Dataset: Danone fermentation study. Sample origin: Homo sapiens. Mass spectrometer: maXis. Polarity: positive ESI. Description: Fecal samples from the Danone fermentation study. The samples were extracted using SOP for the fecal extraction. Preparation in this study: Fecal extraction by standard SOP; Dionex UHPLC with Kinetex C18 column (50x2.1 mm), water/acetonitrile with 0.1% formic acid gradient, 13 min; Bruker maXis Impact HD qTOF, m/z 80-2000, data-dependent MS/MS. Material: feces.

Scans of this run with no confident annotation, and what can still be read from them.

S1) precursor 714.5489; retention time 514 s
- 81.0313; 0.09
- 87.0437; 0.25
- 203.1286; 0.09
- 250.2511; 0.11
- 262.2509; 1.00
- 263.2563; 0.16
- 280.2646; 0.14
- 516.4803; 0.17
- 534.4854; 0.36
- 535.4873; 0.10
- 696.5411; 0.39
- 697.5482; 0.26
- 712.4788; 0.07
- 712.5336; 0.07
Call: The ion is C40H76NO9+.

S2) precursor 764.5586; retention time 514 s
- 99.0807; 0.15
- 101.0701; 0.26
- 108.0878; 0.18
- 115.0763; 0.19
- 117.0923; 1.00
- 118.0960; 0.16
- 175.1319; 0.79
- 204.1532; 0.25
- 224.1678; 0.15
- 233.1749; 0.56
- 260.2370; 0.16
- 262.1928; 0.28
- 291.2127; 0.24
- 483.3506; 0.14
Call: Ion formula probably C44H79NO7P+. A better scan would help confirm this.

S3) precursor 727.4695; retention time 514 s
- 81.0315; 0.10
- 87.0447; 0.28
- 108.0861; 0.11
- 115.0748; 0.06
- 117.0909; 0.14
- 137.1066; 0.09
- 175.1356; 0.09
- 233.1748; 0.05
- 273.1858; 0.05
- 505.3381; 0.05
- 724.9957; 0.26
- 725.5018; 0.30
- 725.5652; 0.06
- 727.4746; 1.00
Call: Fragments with one fitting formula: 137.1066 C8H13N2+, 87.0447 C4H7O2+.

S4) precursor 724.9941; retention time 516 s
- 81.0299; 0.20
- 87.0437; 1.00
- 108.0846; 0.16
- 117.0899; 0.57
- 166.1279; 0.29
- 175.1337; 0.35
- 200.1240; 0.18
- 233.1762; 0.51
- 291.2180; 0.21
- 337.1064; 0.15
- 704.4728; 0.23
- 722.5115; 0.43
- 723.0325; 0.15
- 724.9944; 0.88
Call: Fragments with one fitting formula: 87.0437 C4H7O2+.

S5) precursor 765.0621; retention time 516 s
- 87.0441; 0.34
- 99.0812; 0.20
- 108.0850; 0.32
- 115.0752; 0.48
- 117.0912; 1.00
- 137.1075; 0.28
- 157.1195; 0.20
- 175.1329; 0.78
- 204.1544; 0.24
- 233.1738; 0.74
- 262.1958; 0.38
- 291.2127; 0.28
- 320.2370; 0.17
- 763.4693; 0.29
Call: Fragments with one fitting formula: 137.1075 C8H13N2+, 117.0912 C6H13O2+, 99.0812 C6H11O+, 87.0441 C4H7O2+.

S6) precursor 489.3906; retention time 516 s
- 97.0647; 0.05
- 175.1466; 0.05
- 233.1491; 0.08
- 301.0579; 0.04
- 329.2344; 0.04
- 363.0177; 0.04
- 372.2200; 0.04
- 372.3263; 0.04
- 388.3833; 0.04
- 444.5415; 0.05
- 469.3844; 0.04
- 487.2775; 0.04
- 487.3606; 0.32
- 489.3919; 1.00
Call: Precursor loses HF to 469.3844. Fragments with one fitting formula: 97.0647 C6H9O+.

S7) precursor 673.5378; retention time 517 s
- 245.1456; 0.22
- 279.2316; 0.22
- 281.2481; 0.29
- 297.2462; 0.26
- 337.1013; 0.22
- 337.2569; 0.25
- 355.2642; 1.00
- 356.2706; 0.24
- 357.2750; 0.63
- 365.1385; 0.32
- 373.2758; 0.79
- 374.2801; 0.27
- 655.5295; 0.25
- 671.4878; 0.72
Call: Ion C42H73O6+, likely [M+H]+ of C42H72O6; structure open.

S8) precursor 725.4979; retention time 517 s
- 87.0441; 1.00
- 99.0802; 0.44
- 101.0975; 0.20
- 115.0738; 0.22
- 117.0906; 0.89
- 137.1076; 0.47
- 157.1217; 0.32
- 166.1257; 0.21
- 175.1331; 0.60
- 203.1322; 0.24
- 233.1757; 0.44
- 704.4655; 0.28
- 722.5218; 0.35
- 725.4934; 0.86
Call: Fragments with one fitting formula: 137.1076 C8H13N2+, 87.0441 C4H7O2+.

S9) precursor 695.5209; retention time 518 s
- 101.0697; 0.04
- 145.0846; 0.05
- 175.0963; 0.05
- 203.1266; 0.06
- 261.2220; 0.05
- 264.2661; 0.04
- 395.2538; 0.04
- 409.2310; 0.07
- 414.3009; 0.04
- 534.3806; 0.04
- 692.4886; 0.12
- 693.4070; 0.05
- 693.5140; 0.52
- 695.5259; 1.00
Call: Ion formula probably C42H72NaO6+. Another ion of the same compound would help confirm this.

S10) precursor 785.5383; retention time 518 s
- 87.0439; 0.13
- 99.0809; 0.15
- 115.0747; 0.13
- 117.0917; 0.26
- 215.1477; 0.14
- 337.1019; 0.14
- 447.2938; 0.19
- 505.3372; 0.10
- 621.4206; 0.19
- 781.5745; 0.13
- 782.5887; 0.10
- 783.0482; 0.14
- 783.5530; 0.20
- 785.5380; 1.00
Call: Fragments with one fitting formula: 117.0917 C6H13O2+, 99.0809 C6H11O+, 87.0439 C4H7O2+.

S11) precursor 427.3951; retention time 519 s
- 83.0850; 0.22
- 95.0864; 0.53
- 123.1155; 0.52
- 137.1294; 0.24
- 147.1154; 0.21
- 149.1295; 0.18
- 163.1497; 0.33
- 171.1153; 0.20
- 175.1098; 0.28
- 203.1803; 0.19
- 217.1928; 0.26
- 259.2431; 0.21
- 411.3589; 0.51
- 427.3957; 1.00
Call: The ion is C30H51O+. A better scan would help confirm this.

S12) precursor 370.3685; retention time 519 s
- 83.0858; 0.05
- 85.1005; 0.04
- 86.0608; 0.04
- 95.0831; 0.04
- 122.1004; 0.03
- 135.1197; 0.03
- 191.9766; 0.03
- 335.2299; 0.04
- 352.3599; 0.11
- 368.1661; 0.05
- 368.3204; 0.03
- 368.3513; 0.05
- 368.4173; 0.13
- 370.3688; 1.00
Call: Ion formula probably C23H48NO2+.

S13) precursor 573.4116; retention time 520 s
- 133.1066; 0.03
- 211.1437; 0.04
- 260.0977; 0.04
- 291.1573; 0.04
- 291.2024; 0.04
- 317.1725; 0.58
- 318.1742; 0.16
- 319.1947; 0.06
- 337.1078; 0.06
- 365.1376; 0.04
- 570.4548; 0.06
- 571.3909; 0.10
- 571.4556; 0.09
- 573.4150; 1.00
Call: Ion formula probably C33H58NaO6+. A better scan would help confirm this.
Peak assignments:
  573.4150 precursor
  317.1725 C17H26NaO4+

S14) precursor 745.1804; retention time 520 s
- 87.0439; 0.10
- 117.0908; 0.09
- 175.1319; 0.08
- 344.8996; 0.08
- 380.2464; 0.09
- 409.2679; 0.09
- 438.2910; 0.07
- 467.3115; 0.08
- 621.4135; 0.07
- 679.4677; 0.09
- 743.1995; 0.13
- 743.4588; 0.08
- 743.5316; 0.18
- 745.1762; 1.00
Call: Fragments with one fitting formula: 87.0439 C4H7O2+.

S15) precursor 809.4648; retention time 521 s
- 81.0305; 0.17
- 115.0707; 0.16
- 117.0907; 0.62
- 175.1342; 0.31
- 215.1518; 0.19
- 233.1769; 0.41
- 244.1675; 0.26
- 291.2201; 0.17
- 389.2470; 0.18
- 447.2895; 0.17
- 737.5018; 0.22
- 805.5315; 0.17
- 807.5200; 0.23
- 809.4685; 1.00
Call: Ion formula probably C43H69O14+. A better scan would help confirm this.

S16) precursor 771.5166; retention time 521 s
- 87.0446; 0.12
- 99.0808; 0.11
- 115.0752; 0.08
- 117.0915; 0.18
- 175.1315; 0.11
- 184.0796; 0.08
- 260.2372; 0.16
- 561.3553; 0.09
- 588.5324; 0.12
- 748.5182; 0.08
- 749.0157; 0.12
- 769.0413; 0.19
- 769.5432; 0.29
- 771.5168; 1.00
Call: Fragments with one fitting formula: 117.0915 C6H13O2+, 99.0808 C6H11O+, 87.0446 C4H7O2+.

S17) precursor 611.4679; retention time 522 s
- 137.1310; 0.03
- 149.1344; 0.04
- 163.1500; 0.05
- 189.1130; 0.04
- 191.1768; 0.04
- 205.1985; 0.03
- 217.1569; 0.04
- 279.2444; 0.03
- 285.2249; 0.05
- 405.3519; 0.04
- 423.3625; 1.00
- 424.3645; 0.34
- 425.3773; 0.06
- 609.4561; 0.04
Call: Ion C39H63O5+, likely [M+H]+ of C39H62O5; structure open. Class: Prenol lipids. A better scan would help confirm this.
Peak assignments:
  425.3773 C30H49O+
  423.3625 C30H47O+

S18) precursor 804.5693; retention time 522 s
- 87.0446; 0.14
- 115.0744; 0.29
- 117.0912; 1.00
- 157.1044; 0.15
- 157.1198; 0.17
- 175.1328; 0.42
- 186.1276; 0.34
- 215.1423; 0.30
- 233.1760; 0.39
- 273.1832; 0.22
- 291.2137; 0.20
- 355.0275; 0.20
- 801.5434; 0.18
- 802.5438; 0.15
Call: Fragments with one fitting formula: 117.0912 C6H13O2+, 87.0446 C4H7O2+.

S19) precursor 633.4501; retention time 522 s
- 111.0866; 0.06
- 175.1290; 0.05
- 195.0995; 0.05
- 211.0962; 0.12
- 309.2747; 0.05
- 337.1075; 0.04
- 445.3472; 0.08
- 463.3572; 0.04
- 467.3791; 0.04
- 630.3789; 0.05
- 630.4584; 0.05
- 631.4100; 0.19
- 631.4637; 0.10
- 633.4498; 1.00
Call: Ion formula probably C39H62NaO5+. Another ion of the same compound would help confirm this.

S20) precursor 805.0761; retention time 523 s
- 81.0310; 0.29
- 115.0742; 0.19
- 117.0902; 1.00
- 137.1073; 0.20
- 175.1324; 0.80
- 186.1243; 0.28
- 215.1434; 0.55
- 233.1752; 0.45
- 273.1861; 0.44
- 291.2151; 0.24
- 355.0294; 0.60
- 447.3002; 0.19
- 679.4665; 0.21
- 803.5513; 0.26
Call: Fragments with one fitting formula: 137.1073 C8H13N2+.

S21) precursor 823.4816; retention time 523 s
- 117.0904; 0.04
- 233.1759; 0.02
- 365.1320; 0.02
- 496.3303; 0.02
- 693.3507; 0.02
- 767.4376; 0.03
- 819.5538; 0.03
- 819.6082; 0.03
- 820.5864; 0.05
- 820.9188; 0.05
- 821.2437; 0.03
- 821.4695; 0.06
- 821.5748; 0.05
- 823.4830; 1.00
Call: Ion formula probably C42H72NaO14+. A better scan would help confirm this.

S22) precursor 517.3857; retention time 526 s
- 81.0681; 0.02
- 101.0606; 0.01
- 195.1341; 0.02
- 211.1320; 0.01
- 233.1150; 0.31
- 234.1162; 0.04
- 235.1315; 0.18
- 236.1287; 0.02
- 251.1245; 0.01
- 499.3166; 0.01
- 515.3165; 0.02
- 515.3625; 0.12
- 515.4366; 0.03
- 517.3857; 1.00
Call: Ion C30H54NaO5+, likely [M+Na]+ of C30H54O5; structure open. A better scan would help confirm this.
Peak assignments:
  517.3857 precursor
  251.1245 C12H20NaO4+
  233.1150 C12H18NaO3+
  211.1320 C12H19O3+

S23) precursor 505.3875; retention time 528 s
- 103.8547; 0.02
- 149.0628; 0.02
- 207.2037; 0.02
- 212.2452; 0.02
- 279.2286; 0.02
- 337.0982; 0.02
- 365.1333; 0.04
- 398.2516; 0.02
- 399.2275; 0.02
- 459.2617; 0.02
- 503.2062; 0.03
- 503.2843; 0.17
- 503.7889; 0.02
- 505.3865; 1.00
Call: No annotation.

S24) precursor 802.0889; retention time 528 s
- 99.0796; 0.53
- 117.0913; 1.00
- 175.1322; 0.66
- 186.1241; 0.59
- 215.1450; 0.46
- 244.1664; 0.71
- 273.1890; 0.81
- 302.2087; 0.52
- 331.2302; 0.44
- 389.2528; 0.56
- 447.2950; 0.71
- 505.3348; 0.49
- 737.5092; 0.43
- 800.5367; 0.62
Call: Fragments with one fitting formula: 117.0913 C6H13O2+.

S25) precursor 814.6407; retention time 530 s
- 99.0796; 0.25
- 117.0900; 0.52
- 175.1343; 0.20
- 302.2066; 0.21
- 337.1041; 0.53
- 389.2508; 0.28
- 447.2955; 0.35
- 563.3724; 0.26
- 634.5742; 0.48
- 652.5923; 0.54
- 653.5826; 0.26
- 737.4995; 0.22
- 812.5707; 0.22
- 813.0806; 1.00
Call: Ion formula probably C46H88NO10+. A better scan would help confirm this.

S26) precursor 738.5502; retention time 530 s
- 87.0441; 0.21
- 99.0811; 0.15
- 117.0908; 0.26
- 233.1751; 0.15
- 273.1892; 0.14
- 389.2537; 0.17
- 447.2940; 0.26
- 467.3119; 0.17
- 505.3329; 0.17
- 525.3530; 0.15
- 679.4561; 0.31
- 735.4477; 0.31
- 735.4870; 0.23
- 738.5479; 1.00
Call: The ion is C40H77NNaO9+. Another ion of the same compound would help confirm this.

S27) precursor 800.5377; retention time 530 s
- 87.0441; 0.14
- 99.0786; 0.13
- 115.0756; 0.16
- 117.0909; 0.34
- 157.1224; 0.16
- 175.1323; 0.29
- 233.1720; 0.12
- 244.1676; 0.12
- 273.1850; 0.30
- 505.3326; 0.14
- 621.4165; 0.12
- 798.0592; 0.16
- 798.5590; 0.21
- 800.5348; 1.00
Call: Fragments with one fitting formula: 157.1224 C9H17O2+, 115.0756 C6H11O2+, 87.0441 C4H7O2+.

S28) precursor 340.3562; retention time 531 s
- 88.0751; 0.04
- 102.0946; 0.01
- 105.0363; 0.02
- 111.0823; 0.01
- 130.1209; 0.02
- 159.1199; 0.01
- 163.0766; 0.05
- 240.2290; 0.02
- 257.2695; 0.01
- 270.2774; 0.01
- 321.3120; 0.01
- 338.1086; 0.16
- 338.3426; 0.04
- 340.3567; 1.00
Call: Ion formula probably C22H46NO+.

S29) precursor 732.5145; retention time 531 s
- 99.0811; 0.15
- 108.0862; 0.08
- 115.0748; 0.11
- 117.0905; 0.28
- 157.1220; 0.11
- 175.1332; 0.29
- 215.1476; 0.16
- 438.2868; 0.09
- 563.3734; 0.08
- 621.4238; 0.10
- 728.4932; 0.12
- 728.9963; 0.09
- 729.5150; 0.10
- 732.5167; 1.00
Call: Ion formula probably C44H71NNaO6+. Another ion of the same compound would help confirm this.
Peak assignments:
  732.5167 precursor
  563.3734 C36H51O5+
  438.2868 C24H40NO6+
  175.1332 C9H19O3+
  157.1220 C9H17O2+
  117.0905 C6H13O2+
  115.0748 C6H11O2+
  99.0811 C6H11O+
